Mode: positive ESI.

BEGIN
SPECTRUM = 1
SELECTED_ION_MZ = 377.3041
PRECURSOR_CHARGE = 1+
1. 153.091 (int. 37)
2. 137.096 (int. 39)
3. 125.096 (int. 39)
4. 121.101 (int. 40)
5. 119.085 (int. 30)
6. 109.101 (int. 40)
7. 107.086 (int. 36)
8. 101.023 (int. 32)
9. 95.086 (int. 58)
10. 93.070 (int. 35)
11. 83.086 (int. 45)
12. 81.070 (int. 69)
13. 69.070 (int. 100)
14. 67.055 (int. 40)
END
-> Small ions: 137.096 C9H13O+, 125.096 C8H13O+, 119.085 C9H11+, 109.101 C8H13+, 107.086 C8H11+, 101.023 C4H5O3+, 95.086 C7H11+, 93.070 C7H9+, 83.086 C6H11+. Observed at 57.8 min.

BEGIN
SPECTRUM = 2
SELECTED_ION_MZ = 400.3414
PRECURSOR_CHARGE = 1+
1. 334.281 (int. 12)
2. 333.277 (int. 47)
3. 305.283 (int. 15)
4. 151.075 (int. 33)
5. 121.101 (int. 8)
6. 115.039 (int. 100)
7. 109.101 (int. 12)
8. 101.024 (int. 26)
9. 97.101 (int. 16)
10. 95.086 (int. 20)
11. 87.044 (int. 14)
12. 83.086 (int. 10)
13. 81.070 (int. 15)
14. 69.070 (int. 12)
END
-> Small ions: 115.039 C5H7O3+, 109.101 C8H13+, 101.024 C4H5O3+, 97.101 C7H13+, 95.086 C7H11+, 87.044 C4H7O2+. Observed at 57.8 min.

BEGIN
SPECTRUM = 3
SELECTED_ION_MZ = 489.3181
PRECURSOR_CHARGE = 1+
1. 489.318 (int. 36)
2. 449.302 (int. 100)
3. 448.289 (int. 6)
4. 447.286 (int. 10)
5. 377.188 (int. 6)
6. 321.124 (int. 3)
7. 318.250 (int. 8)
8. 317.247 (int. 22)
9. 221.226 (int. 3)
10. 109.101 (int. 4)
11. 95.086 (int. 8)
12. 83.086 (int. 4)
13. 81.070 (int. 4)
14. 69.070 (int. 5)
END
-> Small ions: 95.086 C7H11+, 69.070 C5H9+. Observed at 57.8 min.

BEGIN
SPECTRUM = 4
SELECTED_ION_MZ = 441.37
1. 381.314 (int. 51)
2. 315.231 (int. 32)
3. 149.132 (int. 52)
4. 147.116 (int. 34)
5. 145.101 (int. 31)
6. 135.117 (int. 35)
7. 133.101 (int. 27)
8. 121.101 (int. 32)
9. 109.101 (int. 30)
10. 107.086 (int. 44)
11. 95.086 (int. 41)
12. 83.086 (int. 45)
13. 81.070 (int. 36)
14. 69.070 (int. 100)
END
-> Small ions: 149.132 C11H17+, 147.116 C11H15+, 145.101 C11H13+, 135.117 C10H15+, 133.101 C10H13+, 109.101 C8H13+, 107.086 C8H11+, 95.086 C7H11+. Observed at 57.8 min.

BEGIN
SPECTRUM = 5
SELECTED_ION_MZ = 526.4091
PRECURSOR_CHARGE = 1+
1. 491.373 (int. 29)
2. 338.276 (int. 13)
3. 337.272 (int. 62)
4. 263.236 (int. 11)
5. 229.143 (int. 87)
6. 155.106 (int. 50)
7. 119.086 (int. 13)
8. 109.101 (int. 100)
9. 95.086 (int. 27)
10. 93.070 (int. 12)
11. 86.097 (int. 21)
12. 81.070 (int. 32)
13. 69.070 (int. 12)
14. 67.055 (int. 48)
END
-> Small ions: 155.106 C9H15O2+, 119.086 C9H11+, 109.101 C8H13+, 95.086 C7H11+. Observed at 57.8 min.

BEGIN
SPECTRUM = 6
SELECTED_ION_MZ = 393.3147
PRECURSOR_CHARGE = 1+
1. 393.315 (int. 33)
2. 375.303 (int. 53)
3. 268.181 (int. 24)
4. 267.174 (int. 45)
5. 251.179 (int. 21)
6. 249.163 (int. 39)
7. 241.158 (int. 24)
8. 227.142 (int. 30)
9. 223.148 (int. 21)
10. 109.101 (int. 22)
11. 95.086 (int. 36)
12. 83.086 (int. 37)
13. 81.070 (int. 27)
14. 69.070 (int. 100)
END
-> Small ions: 109.101 C8H13+, 95.086 C7H11+. Observed at 57.8 min.

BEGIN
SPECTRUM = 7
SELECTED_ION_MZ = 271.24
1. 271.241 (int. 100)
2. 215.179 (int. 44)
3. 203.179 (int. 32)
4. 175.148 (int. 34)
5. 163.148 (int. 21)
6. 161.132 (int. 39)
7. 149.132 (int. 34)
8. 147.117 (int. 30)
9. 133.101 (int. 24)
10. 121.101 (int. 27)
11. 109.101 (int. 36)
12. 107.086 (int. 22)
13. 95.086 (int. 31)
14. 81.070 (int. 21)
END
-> Small ions: 163.148 C12H19+, 161.132 C12H17+, 149.132 C11H17+, 147.117 C11H15+, 133.101 C10H13+, 109.101 C8H13+, 107.086 C8H11+, 95.086 C7H11+. Observed at 57.8 min.

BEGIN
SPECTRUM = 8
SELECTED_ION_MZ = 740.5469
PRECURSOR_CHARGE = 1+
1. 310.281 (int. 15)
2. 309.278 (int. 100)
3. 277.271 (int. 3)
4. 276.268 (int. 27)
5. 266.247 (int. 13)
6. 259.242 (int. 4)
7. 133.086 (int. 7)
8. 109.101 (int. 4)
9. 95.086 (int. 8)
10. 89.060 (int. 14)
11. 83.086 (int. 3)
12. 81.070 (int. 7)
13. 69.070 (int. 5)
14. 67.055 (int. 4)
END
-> Small ions: 133.086 C6H13O3+, 95.086 C7H11+. Observed at 57.9 min.

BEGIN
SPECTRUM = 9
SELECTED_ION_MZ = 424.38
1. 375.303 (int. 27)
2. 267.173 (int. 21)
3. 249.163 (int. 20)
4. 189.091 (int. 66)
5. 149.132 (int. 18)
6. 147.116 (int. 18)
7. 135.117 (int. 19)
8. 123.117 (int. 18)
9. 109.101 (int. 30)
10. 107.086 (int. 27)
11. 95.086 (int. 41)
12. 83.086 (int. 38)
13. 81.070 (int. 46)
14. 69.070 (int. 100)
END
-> Small ions: 149.132 C11H17+, 147.116 C11H15+, 135.117 C10H15+, 123.117 C9H15+, 109.101 C8H13+, 107.086 C8H11+, 95.086 C7H11+. Observed at 57.9 min.

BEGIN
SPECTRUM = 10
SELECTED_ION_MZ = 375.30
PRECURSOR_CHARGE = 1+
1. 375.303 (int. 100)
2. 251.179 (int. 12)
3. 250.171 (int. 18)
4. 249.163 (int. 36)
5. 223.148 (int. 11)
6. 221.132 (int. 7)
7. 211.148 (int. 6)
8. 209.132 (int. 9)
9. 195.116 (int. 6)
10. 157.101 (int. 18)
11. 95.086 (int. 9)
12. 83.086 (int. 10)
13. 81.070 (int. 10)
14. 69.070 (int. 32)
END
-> Small ions: 157.101 C12H13+, 95.086 C7H11+. Observed at 57.9 min.

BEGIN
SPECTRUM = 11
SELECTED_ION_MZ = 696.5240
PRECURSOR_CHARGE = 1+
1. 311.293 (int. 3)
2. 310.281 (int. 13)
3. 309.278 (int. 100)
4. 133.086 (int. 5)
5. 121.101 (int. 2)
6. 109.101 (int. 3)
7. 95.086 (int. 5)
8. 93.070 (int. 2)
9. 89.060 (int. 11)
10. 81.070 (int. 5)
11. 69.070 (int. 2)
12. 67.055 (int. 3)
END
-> Small ions: 133.086 C6H13O3+, 95.086 C7H11+. Observed at 57.9 min.

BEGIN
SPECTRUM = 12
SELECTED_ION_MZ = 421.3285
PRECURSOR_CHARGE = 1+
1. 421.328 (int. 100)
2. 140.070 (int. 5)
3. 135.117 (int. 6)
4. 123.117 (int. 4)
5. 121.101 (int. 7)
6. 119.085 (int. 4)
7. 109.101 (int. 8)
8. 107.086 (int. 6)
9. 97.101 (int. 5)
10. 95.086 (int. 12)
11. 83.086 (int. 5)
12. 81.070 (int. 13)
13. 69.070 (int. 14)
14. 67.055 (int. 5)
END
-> Small ions: 140.070 C7H10NO2+, 135.117 C10H15+, 123.117 C9H15+, 119.085 C9H11+, 109.101 C8H13+, 107.086 C8H11+, 97.101 C7H13+, 95.086 C7H11+. Observed at 57.9 min.

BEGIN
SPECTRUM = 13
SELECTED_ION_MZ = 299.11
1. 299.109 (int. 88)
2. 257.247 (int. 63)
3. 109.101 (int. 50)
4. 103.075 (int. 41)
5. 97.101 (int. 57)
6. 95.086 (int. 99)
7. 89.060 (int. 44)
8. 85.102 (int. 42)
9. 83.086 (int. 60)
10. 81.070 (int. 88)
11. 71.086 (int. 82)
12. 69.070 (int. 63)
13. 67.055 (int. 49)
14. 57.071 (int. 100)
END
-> Small ions: 109.101 C8H13+, 103.075 C5H11O2+, 97.101 C7H13+, 95.086 C7H11+, 89.060 C4H9O2+, 85.102 C6H13+. Often a marker: 89.060 (polyethylene glycol unit); isomers are possible. Observed at 57.9 min.

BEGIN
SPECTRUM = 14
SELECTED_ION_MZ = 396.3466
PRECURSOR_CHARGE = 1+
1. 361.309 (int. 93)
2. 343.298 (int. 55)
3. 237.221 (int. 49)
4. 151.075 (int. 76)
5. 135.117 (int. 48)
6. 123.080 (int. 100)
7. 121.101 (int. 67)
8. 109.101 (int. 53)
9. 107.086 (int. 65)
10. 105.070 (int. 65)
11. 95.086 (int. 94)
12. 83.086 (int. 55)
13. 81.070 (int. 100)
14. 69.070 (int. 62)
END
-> Small ions: 151.075 C9H11O2+, 135.117 C10H15+, 123.080 C8H11O+, 109.101 C8H13+, 107.086 C8H11+, 105.070 C8H9+, 95.086 C7H11+. Observed at 57.9 min.

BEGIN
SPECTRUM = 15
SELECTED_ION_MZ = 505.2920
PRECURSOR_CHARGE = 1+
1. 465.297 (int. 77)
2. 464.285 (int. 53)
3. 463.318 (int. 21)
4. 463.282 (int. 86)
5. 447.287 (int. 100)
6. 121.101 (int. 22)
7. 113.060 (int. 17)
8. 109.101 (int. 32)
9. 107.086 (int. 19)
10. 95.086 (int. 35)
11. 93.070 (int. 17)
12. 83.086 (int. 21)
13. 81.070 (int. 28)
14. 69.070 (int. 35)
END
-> Small ions: 113.060 C6H9O2+, 109.101 C8H13+, 107.086 C8H11+, 95.086 C7H11+. Observed at 57.9 min.

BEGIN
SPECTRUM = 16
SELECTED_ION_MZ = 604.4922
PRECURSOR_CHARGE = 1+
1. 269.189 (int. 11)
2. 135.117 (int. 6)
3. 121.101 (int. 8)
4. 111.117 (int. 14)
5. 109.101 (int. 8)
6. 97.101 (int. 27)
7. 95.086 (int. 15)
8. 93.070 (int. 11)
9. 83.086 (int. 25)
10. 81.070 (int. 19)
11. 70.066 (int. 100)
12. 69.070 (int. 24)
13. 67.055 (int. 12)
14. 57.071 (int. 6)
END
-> Small ions: 135.117 C10H15+, 111.117 C8H15+, 109.101 C8H13+, 97.101 C7H13+, 95.086 C7H11+, 93.070 C7H9+. Observed at 57.9 min.

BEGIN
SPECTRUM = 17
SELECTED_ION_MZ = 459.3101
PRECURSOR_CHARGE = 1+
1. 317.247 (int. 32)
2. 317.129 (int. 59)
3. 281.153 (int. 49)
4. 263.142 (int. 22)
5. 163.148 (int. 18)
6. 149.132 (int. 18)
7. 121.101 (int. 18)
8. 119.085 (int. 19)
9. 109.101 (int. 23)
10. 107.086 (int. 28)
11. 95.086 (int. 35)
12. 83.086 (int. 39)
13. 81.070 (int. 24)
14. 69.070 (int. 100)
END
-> Small ions: 163.148 C12H19+, 149.132 C11H17+, 119.085 C9H11+, 109.101 C8H13+, 107.086 C8H11+, 95.086 C7H11+. Observed at 57.9 min.

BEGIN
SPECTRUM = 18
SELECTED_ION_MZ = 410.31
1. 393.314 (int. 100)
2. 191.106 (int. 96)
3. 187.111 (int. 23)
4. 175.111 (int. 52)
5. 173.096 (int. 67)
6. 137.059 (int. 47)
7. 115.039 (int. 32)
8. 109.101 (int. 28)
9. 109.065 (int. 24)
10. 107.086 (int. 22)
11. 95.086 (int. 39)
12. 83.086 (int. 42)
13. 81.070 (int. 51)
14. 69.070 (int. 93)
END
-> Small ions: 115.039 C5H7O3+, 109.101 C8H13+, 109.065 C7H9O+, 107.086 C8H11+, 95.086 C7H11+. Observed at 57.9 min.

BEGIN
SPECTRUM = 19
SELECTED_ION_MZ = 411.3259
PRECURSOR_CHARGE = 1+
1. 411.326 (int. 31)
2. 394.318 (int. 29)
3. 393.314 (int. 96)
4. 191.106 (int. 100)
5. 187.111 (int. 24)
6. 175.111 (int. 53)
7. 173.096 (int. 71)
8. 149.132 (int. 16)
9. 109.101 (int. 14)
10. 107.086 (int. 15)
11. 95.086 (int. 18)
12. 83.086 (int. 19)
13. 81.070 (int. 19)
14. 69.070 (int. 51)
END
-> Small ions: 149.132 C11H17+, 109.101 C8H13+, 107.086 C8H11+, 95.086 C7H11+. Observed at 57.9 min.

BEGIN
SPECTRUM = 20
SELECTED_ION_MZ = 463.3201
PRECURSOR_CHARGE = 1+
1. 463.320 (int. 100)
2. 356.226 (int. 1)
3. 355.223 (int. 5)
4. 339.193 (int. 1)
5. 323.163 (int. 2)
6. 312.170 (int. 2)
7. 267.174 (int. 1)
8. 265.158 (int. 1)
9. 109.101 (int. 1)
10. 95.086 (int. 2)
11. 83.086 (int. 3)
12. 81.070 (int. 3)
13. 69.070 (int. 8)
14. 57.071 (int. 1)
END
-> Small ions: 109.101 C8H13+, 95.086 C7H11+. Observed at 57.9 min.

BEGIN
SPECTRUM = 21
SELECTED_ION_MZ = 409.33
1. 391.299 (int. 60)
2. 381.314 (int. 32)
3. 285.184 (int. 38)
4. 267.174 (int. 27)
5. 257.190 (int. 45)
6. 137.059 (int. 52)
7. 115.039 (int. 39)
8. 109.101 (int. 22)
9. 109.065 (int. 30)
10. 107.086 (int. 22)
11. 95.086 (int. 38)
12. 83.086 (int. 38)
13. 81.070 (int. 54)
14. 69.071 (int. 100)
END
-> Small ions: 137.059 C8H9O2+, 115.039 C5H7O3+, 109.101 C8H13+, 109.065 C7H9O+, 107.086 C8H11+, 95.086 C7H11+. Observed at 57.9 min.

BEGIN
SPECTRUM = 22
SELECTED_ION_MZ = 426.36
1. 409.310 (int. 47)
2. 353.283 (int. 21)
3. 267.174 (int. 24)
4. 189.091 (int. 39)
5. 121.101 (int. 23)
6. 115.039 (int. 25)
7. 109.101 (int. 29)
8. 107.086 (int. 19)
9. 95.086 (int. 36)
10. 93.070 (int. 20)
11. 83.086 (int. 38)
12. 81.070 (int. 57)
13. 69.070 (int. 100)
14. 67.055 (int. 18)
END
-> Small ions: 115.039 C5H7O3+, 109.101 C8H13+, 107.086 C8H11+, 95.086 C7H11+, 93.070 C7H9+. Observed at 57.9 min.

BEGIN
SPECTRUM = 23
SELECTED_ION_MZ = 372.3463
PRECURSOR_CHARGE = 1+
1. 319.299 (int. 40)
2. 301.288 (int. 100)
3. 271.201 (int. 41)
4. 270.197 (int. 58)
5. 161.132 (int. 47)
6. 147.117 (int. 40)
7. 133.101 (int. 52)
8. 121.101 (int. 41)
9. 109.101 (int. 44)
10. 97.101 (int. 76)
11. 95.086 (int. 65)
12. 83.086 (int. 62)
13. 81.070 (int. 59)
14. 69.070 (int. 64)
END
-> Small ions: 161.132 C12H17+, 147.117 C11H15+, 133.101 C10H13+, 109.101 C8H13+, 97.101 C7H13+, 95.086 C7H11+. Observed at 57.9 min.

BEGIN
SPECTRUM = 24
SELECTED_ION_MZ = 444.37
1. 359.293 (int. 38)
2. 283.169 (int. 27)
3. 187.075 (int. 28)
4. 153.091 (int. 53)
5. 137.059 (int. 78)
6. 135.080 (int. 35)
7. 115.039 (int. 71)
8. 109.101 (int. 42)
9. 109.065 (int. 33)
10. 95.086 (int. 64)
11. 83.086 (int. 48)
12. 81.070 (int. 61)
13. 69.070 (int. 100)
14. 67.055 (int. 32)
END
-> Small ions: 135.080 C9H11O+, 115.039 C5H7O3+, 109.101 C8H13+, 109.065 C7H9O+, 95.086 C7H11+. Observed at 58.0 min.

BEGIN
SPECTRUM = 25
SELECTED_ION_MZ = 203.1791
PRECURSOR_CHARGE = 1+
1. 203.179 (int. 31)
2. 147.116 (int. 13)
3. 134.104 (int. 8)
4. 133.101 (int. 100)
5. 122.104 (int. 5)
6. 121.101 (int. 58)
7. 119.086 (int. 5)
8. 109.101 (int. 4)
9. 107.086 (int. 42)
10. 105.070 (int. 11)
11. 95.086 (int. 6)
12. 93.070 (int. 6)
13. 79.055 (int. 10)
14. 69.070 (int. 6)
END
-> Small ions: 147.116 C11H15+, 133.101 C10H13+, 119.086 C9H11+, 107.086 C8H11+, 105.070 C8H9+, 95.086 C7H11+, 93.070 C7H9+. Observed at 58.0 min.

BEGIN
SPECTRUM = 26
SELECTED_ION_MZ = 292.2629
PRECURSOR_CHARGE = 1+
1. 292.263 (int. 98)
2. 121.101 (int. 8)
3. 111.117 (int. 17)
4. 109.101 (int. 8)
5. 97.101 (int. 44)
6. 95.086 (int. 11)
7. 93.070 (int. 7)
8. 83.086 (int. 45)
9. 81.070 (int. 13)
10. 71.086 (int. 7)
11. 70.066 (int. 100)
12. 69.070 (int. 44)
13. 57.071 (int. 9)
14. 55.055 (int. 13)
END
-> Small ions: 111.117 C8H15+, 109.101 C8H13+, 97.101 C7H13+, 95.086 C7H11+, 93.070 C7H9+. Observed at 58.0 min.

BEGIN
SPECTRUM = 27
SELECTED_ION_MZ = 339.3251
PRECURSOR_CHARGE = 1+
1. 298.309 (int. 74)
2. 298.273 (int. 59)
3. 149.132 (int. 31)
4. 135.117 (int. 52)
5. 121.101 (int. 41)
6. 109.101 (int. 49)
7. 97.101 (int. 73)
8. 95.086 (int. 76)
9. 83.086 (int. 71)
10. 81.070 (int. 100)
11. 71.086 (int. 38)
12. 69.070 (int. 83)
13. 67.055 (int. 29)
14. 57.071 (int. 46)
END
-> Small ions: 135.117 C10H15+, 109.101 C8H13+, 97.101 C7H13+, 95.086 C7H11+. Observed at 58.0 min.

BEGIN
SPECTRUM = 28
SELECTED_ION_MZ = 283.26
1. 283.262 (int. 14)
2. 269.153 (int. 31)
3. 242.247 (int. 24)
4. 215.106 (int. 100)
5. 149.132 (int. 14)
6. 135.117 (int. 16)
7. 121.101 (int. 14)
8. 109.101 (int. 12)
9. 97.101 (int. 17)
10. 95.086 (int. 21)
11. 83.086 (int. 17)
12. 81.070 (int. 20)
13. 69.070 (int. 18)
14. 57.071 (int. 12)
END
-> No annotation. Observed at 58.0 min.

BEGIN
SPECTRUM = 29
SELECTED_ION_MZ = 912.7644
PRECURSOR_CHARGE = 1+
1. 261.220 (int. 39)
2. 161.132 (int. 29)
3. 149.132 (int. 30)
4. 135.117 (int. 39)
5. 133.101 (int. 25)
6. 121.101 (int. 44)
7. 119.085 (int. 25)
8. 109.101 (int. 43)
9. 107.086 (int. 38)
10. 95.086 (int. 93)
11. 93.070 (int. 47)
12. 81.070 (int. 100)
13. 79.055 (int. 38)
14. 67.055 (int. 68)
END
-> Small ions: 161.132 C12H17+, 149.132 C11H17+, 135.117 C10H15+, 133.101 C10H13+, 119.085 C9H11+, 109.101 C8H13+, 107.086 C8H11+, 95.086 C7H11+, 93.070 C7H9+. Observed at 58.0 min.

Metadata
Organism or sample type: Aspergillus wentii
MS platform: Q Exactive
Project: FAC-MS A terreus
